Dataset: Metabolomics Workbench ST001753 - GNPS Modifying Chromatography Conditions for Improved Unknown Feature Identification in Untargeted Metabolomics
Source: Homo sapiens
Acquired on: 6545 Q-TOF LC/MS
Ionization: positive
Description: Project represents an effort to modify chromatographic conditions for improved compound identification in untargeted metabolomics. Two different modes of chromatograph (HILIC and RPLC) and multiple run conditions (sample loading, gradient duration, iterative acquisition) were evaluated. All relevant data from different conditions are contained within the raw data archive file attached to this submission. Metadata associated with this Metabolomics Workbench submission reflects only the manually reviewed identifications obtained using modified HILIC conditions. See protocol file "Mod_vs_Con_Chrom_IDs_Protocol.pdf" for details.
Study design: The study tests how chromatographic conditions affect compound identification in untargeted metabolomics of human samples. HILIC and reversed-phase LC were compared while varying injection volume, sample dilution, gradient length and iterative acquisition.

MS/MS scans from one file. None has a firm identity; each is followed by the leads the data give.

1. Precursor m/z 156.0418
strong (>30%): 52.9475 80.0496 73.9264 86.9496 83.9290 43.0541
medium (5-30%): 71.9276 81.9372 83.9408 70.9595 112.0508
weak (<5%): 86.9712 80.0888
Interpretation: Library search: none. No confident formula. Neutral losses: CO2 to 112.0508. By mass alone: 80.0496 C5H6N+, 43.0541 C3H7+.

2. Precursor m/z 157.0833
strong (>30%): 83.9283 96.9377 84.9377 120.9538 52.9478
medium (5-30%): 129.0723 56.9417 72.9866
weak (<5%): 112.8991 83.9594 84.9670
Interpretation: Reads as inorganic or metal-containing ion.

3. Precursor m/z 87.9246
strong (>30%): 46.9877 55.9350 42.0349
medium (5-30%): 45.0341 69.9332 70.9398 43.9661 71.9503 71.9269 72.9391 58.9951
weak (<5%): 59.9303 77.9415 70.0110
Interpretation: Reads as inorganic or metal-containing ion.

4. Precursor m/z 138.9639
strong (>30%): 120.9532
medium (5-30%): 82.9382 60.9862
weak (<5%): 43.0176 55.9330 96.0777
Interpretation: Reads as inorganic or metal-containing ion.

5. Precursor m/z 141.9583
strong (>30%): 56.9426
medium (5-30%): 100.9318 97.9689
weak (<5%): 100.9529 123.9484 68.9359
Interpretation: Reads as inorganic or metal-containing ion.

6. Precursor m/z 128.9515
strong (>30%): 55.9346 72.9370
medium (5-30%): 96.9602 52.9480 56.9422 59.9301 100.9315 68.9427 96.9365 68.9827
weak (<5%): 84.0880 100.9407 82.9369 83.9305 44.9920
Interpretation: Reads as inorganic or metal-containing ion.

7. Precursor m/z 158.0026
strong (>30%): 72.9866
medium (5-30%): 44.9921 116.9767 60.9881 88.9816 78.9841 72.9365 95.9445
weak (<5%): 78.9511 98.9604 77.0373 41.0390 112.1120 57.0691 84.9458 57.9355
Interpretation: Reads as inorganic or metal-containing ion.

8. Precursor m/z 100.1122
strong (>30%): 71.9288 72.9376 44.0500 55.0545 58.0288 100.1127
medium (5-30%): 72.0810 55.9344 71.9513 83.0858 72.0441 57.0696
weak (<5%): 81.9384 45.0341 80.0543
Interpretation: C6H14N+; most likely C6H13N as [M+H]+. No structure assigned. Some main peaks are unassigned, so the spectrum may be mixed.

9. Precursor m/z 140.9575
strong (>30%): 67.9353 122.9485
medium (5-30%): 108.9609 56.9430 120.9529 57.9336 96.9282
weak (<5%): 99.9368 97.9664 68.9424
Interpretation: Reads as inorganic or metal-containing ion.

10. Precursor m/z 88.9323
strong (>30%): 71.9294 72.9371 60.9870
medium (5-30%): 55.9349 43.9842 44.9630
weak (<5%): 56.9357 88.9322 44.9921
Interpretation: Reads as inorganic or metal-containing ion.

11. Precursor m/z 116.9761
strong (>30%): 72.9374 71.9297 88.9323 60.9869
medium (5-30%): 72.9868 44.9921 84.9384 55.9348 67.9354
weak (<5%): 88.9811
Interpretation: Reads as inorganic or metal-containing ion.

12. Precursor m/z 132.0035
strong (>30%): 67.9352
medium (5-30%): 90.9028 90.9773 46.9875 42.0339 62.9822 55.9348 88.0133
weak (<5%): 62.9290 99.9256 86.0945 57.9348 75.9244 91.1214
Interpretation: Reads as inorganic or metal-containing ion.

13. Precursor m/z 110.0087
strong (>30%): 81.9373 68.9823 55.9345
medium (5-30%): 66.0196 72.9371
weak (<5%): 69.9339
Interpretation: Reads as inorganic or metal-containing ion.

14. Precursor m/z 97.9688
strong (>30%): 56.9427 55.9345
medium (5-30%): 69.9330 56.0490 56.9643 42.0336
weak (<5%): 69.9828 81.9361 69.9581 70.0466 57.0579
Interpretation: Reads as inorganic or metal-containing ion.

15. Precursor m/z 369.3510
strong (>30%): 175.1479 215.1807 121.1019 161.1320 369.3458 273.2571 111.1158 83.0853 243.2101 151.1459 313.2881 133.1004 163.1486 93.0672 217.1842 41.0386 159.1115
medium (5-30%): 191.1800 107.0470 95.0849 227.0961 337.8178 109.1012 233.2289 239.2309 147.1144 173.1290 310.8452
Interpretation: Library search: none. No confident formula. Neutral losses: C4H8 to 313.2881. By mass alone: 163.1486 C12H19+, 161.1320 C12H17+, 133.1004 C10H13+, 121.1019 C9H13+, 111.1158 C8H15+, 109.1012 C8H13+, 95.0849 C7H11+, 83.0853 C6H11+, 41.0386 C3H5+.
